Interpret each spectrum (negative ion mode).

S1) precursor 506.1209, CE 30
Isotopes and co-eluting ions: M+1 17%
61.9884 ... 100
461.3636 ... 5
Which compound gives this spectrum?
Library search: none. Ranked ion formulas (unconfirmed): C25H20N3O9- 0.52. Elutes at 12.8 min.

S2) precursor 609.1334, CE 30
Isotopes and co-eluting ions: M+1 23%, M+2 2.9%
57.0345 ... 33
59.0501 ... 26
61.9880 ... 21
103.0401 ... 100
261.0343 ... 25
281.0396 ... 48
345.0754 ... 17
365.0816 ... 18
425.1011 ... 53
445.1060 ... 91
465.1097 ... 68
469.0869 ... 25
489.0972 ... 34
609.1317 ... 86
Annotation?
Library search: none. No confident formula. Elutes at 12.9 min.

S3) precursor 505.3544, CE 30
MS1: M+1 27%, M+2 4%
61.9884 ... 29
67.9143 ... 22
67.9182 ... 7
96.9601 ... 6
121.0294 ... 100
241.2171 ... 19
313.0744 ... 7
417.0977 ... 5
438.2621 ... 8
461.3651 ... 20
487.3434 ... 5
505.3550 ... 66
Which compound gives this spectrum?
Best ion formula, uncertain: C30H49O6-. A better scan would help confirm this. Elutes at 12.9 min.
Peaks:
121.0294 C7H5O2-
241.2171 C15H29O2-
487.3434 C30H47O5-
505.3550 C30H49O6- (precursor)

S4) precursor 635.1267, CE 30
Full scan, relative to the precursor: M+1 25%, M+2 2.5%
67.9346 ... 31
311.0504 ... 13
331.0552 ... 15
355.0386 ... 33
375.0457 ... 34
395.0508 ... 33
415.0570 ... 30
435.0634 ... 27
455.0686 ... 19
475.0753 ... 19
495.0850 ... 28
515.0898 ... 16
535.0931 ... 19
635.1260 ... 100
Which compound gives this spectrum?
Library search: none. No confident formula. Elutes at 12.9 min.

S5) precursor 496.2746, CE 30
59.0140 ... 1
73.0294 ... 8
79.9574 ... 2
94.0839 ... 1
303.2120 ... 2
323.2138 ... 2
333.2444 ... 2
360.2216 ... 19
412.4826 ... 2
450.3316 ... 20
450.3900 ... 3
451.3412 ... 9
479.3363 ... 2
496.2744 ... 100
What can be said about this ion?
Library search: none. No confident formula. The spectrum may be mixed. Elutes at 12.9 min.

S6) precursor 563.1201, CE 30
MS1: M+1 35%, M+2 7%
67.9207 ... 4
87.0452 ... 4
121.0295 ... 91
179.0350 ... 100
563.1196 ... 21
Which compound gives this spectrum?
C29H23O12-; most likely C29H24O12 as [M-H]-. No structure assigned. Elutes at 12.9 min.
Peaks:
87.0452 C4H7O2-
121.0295 C7H5O2-
179.0350 C9H7O4-
563.1196 C29H23O12- (precursor)

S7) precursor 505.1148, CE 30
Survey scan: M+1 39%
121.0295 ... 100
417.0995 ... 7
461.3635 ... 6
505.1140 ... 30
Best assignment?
Best ion formula, uncertain: C27H21O10-. Elutes at 12.9 min.
Peaks:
121.0295 C7H5O2-
505.1140 C27H21O10- (precursor)

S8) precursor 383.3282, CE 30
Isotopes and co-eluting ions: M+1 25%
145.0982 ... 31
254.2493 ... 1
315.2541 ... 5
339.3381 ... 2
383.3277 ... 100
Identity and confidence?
[M-H]- of C22H44N2O3; a weak lead is 2-amino-6-(hexadecanoylamino)hexanoic acid, CCCCCCCCCCCCCCCC(=O)NCCCCC(N)C(=O)O or something close to it. Elutes at 13.0 min.
Ranked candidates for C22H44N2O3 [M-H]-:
2-amino-6-(hexadecanoylamino)hexanoic acid, CCCCCCCCCCCCCCCC(=O)NCCCCC(N)C(=O)O: 0.67
Lys-C16:0, CCCCCCCCCCCCCCCC(=O)NC(CCCCN)C(=O)O: 0.05
other: 0.28
Peaks:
145.0982 C6H13N2O2-
254.2493 C16H32NO-
339.3381 C21H43N2O-
383.3277 C22H43N2O3- (precursor)

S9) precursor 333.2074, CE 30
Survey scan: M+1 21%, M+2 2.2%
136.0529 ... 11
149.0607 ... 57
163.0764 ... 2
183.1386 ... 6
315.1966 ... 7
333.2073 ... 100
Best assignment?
[M-H]- of C20H30O4; best candidate, uncertain: 7'-Carboxy-gamma-chromanol, Cc1c(O)cc2c(c1C)OC(C)(CCCC(C)CCC(=O)O)CC2. Elutes at 13.0 min.
Ranked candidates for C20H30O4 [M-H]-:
7'-Carboxy-gamma-chromanol, Cc1c(O)cc2c(c1C)OC(C)(CCCC(C)CCC(=O)O)CC2: 0.56
other: 0.44
Peaks:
136.0529 C8H8O2-•
149.0607 C9H9O2-
163.0764 C10H11O2-
183.1386 C11H19O2-
315.1966 C20H27O3-
333.2073 C20H29O4- (precursor)

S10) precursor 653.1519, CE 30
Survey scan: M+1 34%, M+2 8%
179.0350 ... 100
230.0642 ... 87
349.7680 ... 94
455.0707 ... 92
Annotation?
Best ion formula, uncertain: C32H29O15-. Elutes at 13.0 min.
Peaks:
179.0350 C9H7O4-

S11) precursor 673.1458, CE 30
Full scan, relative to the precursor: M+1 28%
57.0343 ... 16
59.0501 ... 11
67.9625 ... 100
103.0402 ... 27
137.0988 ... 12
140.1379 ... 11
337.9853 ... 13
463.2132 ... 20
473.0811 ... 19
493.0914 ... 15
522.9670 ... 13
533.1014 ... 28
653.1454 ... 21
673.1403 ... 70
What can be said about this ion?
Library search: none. No confident formula. Elutes at 13.0 min.

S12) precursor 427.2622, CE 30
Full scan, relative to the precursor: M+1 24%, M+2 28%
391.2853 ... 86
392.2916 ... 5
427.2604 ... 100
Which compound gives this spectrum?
Composition C24H40ClO4-; not identified further. Elutes at 13.1 min.
Ranked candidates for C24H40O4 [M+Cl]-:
ChenoDeoxyCholic acid, CC(CCC(=O)O)C1CCC2C3C(O)CC4CC(O)CCC4(C)C3CCC12C: 0.30
Deoxycholic acid, CC(CCC(=O)O)C1CCC2C3CCC4CC(O)CCC4(C)C3CC(O)C12C: 0.16
Hyodeoxycholic acid, CC(CCC(=O)O)C1CCC2C3CC(O)C4CC(O)CCC4(C)C3CCC12C: 0.05
other: 0.49
Peaks:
391.2853 C24H39O4-
427.2604 C24H40ClO4- (precursor)

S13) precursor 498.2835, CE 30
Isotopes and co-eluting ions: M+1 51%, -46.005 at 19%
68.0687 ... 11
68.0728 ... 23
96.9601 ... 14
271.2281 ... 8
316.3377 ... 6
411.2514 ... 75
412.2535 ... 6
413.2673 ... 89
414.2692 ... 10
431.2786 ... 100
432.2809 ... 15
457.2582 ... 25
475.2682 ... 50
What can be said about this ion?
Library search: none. Ranked ion formulas (unconfirmed): C22H45NO9P- 0.85. Assuming C22H45NO9P-: main product ions: 457.2582 C20H42O9P-, 431.2786 C19H44O8P-, 413.2673 C19H42O7P-, 411.2514 C19H40O7P-, 271.2281 C16H31O3-. Elutes at 13.1 min.

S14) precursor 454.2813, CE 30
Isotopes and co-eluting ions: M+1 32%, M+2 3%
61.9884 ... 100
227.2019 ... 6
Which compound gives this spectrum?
Best ion formula, uncertain: C24H40NO7-. Elutes at 13.1 min.
Peaks:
227.2019 C14H27O2-

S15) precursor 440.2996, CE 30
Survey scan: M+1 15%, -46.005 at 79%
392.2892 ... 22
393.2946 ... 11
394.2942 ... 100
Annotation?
Best ion formula, uncertain: C22H43NNaO6-. Another ion of the same compound would help confirm this. Elutes at 13.1 min.
Peaks:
394.2942 C21H41NNaO4-

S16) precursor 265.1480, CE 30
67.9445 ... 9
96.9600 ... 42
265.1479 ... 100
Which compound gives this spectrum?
C12H25O4S-; most likely C12H26O4S as [M-H]-. No structure assigned. A better scan would help confirm this. Elutes at 13.1 min.
Ranked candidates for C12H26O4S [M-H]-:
Dodecyl sulfate, CCCCCCCCCCCCOS(=O)(=O)O: 0.30
dodecan-5-yl hydrogen sulfate, CCCCCCCC(CCCC)OS(=O)(=O)O: 0.03
dodecan-4-yl hydrogen sulfate, CCCCCCCCC(CCC)OS(=O)(=O)O: 0.03
other: 0.64
Peaks:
96.9600 HO4S-
265.1479 C12H25O4S- (precursor)

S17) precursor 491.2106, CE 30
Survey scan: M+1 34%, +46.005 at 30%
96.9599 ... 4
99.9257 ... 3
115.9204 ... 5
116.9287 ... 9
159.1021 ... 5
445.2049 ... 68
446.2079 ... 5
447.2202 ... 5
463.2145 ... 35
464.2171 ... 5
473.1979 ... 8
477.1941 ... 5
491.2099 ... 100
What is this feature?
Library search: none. Ranked ion formulas (unconfirmed): C17H35N2O14- 0.41. Mass differences fit CO to 463.2145, CH2O2 to 445.2049. Elutes at 13.1 min.

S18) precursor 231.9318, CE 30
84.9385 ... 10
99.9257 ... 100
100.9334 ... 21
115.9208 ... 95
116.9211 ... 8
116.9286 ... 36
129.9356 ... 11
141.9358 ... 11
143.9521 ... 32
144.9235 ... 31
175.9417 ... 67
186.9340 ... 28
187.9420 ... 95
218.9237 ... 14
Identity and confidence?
Likely inorganic or metal-containing ion. Elutes at 13.1 min.

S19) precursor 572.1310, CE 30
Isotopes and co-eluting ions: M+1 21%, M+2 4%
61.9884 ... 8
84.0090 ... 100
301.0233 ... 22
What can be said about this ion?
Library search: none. Ranked ion formulas (unconfirmed): C29H22N3O10- 0.29. Elutes at 13.1 min.

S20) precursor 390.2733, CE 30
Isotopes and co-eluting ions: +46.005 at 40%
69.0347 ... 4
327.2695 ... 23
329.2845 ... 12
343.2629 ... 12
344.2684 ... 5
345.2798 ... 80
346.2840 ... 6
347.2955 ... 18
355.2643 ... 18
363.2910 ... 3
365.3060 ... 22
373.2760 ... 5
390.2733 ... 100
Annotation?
Composition C24H37O4-; not identified further. What was isolated is the M+1 isotope of that ion. Elutes at 13.2 min.

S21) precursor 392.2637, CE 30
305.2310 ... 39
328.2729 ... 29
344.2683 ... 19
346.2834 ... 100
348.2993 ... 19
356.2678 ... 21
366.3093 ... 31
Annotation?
Best ion formula, uncertain: C23H38NO2S-. A better scan would help confirm this. The spectrum may be mixed. Elutes at 13.2 min.

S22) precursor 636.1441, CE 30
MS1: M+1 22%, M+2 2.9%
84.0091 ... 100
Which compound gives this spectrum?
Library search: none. Ranked ion formulas (unconfirmed): C35H27NO9P- 0.40. Elutes at 13.2 min.

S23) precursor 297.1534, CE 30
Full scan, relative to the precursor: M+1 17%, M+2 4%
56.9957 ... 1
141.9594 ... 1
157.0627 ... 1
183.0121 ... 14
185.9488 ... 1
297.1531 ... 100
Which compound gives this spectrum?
C16H25O3S-; most likely C16H26O3S as [M-H]-. No structure assigned. A better scan would help confirm this. Elutes at 13.2 min.
Ranked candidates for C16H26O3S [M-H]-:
4-decan-3-ylbenzenesulfonic acid, CCCCCCCC(CC)c1ccc(S(=O)(=O)O)cc1: 0.17
4-decan-2-ylbenzenesulfonic acid, CCCCCCCCC(C)c1ccc(S(=O)(=O)O)cc1: 0.06
4-decylbenzenesulfonic acid, CCCCCCCCCCc1ccc(S(=O)(=O)O)cc1: 0.04
4-decan-5-ylbenzenesulfonic acid, CCCCCC(CCCC)c1ccc(S(=O)(=O)O)cc1: 0.04
C10-LAS, CCCCCCC(CCC)c1ccc(S(=O)(=O)O)cc1: 0.03
other: 0.66
Peaks:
183.0121 C8H7O3S-
297.1531 C16H25O3S- (precursor)

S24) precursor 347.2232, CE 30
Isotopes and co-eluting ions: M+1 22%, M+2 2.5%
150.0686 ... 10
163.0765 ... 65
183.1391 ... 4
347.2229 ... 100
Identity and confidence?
[M-H]- of C21H32O4; best candidate, uncertain: 7'-Carboxy-alpha-chromanol, Cc1c(C)c2c(c(C)c1O)CCC(C)(CCCC(C)CCC(=O)O)O2. Elutes at 13.2 min.
Ranked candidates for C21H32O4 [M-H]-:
7'-Carboxy-alpha-chromanol, Cc1c(C)c2c(c(C)c1O)CCC(C)(CCCC(C)CCC(=O)O)O2: 0.68
other: 0.32
Peaks:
150.0686 C9H10O2-•
163.0765 C10H11O2-
183.1391 C11H19O2-
347.2229 C21H31O4- (precursor)

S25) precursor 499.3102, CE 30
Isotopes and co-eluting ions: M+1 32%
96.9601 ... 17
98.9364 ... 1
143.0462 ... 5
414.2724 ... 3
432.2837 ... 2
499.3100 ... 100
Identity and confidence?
C27H47O6S-; most likely C27H48O6S as [M-H]-. No structure assigned. A better scan would help confirm this. Elutes at 13.2 min.
Ranked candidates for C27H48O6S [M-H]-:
CC(C)CCCC(C)C1CCC2C3CC(O)C4(O)CC(OS(=O)(=O)O)CCC4(C)C3CCC12C: 0.17
CC(C)C(CCC(C)C1CCC2C3C(O)CC4CC(O)CCC4(C)C3CCC12C)OS(=O)(=O)O: 0.10
CC(CCC(O)(OS(=O)(=O)O)C(C)C)C1CCC2C3C(O)CC4CCCCC4(C)C3CCC12C: 0.05
other: 0.68
Peaks:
96.9601 HO4S-
499.3100 C27H47O6S- (precursor)

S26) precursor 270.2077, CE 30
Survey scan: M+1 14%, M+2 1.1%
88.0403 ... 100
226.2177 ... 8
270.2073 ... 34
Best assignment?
Likely N-Dodecanoyl-N-methylglycine, CCCCCCCCCCCC(=O)N(C)CC(=O)O or a close isomer (C15H29NO3, [M-H]-). Elutes at 13.3 min.
Ranked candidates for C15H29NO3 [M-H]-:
N-Dodecanoyl-N-methylglycine, CCCCCCCCCCCC(=O)N(C)CC(=O)O: 0.45
2-(dodecanoylamino)propanoic acid, CCCCCCCCCCCC(=O)NC(C)C(=O)O: 0.06
other: 0.49
Peaks:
88.0403 C3H6NO2-
226.2177 C14H28NO-
270.2073 C15H28NO3- (precursor)

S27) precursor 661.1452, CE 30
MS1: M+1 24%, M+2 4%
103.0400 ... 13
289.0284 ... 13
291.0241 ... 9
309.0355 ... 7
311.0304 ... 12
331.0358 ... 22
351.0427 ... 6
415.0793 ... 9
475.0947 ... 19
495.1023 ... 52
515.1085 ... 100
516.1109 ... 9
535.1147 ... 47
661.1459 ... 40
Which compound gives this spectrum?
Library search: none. No confident formula. Elutes at 13.3 min.

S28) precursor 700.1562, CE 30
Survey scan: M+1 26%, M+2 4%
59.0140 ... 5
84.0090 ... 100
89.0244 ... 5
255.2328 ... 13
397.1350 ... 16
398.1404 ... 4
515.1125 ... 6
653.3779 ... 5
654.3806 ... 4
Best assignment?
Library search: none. No confident formula. Elutes at 13.3 min.

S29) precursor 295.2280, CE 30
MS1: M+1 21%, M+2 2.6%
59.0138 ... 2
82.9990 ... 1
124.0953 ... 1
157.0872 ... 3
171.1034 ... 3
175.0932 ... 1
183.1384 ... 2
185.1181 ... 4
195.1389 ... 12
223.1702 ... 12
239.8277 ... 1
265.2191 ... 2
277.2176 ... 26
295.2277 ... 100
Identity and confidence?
Tentatively the lipid FA 18:2;O (C18H32O3, [M-H]-). Elutes at 13.3 min.
Peaks:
59.0138 C2H3O2-
157.0872 C8H13O3-
171.1034 C9H15O3-
183.1384 C11H19O2-
185.1181 C10H17O3-
195.1389 C12H19O2-
223.1702 C14H23O2-
277.2176 C18H29O2-
295.2277 C18H31O3- (precursor)

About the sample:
MS platform: Thermo Scientific Q Exactive Plus
MassIVE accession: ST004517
